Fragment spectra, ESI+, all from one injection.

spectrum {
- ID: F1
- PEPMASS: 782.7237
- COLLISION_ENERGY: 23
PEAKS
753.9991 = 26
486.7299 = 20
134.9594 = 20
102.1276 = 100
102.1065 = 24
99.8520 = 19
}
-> Best ion formula, uncertain: C48H96NO6+. It comes off at 21.1 min.

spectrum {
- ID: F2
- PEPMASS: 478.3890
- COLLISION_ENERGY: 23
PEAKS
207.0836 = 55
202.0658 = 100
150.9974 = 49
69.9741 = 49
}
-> Best ion formula, uncertain: C29H52NO4+. Some main peaks are unassigned, so the spectrum may be mixed. The spectrum may be mixed. It comes off at 21.1 min.

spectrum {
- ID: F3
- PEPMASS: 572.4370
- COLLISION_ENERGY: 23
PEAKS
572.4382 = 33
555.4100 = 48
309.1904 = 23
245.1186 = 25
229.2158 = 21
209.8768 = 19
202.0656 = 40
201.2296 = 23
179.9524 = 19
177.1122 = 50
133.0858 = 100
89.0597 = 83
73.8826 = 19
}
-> Tentatively CCCCCCCCCCOCCOCCOCCOCCOCCOCCOCCOCCOCCO or a related isomer (C28H58O10, [M+NH4]+). Class: Organooxygen compounds. Estimated probability 0.51. It comes off at 21.1 min.
Peak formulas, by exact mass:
572.4382 precursor
555.4100 C28H59O10+ (loss of NH3)
309.1904 C14H29O7+
229.2158 C14H29O2+
177.1122 C8H17O4+
133.0858 C6H13O3+
89.0597 C4H9O2+
Ranked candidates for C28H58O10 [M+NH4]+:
0.51 CCCCCCCCCCOCCOCCOCCOCCOCCOCCOCCOCCOCCO
0.04 CC(C)CCCCCCCOCCOCCOCCOCCOCCOCCOCCOCCOCCO
0.45 other

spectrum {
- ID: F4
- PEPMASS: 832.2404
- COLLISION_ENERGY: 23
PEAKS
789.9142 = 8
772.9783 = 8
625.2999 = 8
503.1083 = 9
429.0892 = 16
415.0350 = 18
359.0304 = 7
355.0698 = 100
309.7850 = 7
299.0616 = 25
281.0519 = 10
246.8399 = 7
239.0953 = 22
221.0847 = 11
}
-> Reads as siloxane background ion. Estimated probability 0.95. It comes off at 21.1 min.

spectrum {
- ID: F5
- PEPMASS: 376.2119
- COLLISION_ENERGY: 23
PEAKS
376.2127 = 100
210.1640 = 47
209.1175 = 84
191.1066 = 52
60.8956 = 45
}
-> Best ion formula, uncertain: C21H30NO5+. Class: Benzene and substituted derivatives. Estimated probability 0.82. It comes off at 21.1 min.
Peak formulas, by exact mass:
376.2127 precursor
209.1175 C12H17O3+
191.1066 C12H15O2+

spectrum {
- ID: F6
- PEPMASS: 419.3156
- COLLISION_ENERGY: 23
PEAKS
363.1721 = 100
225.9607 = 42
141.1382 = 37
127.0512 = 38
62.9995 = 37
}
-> Ion formula C26H43O4+; adduct and structure open. A better scan would help confirm this. Some main peaks are unassigned, so the spectrum may be mixed. It comes off at 21.1 min.

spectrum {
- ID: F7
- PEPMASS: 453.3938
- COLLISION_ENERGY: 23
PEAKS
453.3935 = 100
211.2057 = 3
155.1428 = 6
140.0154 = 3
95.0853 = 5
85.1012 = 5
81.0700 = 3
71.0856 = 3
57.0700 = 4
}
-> Best ion formula, uncertain: C28H53O4+. Estimated probability 0.84. The spectrum may be mixed. It comes off at 21.1 min.
Peak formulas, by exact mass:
453.3935 precursor
211.2057 C14H27O+
155.1428 C10H19O+
95.0853 C7H11+
85.1012 C6H13+
81.0700 C6H9+
71.0856 C5H11+
57.0700 C4H9+
Ranked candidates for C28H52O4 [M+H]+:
0.11 2,3-bis(5-methylundecyl)but-2-enedioic acid, CCCCCCC(C)CCCCC(C(=O)O)=C(CCCCC(C)CCCCCC)C(=O)O
0.89 other

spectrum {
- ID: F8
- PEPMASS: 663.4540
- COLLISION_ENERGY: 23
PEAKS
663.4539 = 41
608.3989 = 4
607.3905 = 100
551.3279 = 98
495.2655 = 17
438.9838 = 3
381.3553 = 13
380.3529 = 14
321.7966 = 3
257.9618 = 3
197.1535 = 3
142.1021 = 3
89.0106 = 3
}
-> [M+H]+ of C42H63O4P, probably Tris(2,4-di-tert-butylphenyl)phosphate, CC(C)(C)c1ccc(OP(=O)(Oc2ccc(C(C)(C)C)cc2C(C)(C)C)Oc2ccc(C(C)(C)C)cc2C(C)(C)C)c(C(C)(C)C)c1. Estimated probability 0.78. It comes off at 21.1 min.
Peak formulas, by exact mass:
663.4539 precursor
607.3905 C38H56O4P+ (loss of C4H8)
551.3279 C34H48O4P+
495.2655 C30H40O4P+
Ranked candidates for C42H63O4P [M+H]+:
0.78 Tris(2,4-di-tert-butylphenyl)phosphate, CC(C)(C)c1ccc(OP(=O)(Oc2ccc(C(C)(C)C)cc2C(C)(C)C)Oc2ccc(C(C)(C)C)cc2C(C)(C)C)c(C(C)(C)C)c1
0.22 other

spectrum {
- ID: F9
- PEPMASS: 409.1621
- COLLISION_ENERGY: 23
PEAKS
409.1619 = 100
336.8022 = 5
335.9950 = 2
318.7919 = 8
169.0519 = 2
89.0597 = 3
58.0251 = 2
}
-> Best ion formula, uncertain: C22H26NaO6+. This ion alone may not settle the call. It comes off at 21.1 min.

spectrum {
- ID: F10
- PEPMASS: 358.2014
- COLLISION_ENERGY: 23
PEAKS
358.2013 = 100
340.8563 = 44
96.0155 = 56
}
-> Best ion formula, uncertain: C21H28NO4+. A better scan would help confirm this. It comes off at 21.1 min.

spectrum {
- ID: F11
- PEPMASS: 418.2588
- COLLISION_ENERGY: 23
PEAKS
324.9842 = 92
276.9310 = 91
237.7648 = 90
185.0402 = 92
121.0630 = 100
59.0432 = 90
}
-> Best ion formula, uncertain: C24H36NO5+. This ion alone may not settle the call. It comes off at 21.2 min.

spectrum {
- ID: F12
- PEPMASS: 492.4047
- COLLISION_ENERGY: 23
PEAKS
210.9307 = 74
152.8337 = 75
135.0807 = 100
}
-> Best ion formula, uncertain: C30H54NO4+. It comes off at 21.1 min.

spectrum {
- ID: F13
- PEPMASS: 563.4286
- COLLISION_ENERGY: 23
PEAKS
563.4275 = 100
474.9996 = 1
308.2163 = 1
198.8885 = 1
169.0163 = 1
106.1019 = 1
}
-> Best ion formula, uncertain: C32H60NaO6+. A better scan would help confirm this. It comes off at 21.1 min.

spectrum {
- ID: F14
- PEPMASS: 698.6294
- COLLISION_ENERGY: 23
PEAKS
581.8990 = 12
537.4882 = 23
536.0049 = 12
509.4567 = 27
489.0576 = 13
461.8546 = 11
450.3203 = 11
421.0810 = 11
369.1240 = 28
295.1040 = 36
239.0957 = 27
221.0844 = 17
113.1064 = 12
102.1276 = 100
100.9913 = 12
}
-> Ion formula C42H84NO6+; adduct and structure open. A better scan would help confirm this. It comes off at 21.1 min.

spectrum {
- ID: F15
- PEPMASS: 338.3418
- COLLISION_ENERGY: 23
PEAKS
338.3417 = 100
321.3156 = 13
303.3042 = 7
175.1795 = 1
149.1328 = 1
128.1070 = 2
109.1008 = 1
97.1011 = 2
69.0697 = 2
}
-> Tentatively the lipid FA 22:1 amide (C22H43NO, [M+H]+). Estimated probability 0.69. It comes off at 21.1 min.
Peak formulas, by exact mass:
338.3417 precursor
321.3156 C22H41O+ (loss of NH3)
303.3042 C22H39+ (loss of H2O + NH3)
149.1328 C11H17+
128.1070 C7H14NO+
109.1008 C8H13+
97.1011 C7H13+
69.0697 C5H9+

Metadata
Species: Homo sapiens
Acquired on: Thermo Orbitrap Exploris 240
Preparation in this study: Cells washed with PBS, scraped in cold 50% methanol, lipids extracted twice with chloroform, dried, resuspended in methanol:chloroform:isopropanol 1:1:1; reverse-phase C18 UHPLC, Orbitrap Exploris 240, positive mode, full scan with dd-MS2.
Sample: strain: HFF-hTERT fibroblasts; treatment: HCMV infection (TB40/E-GFP); material: cultured fibroblast cells; time: 24 hours post infection; sample source: Primary human fibroblast cells (HFF)
Project: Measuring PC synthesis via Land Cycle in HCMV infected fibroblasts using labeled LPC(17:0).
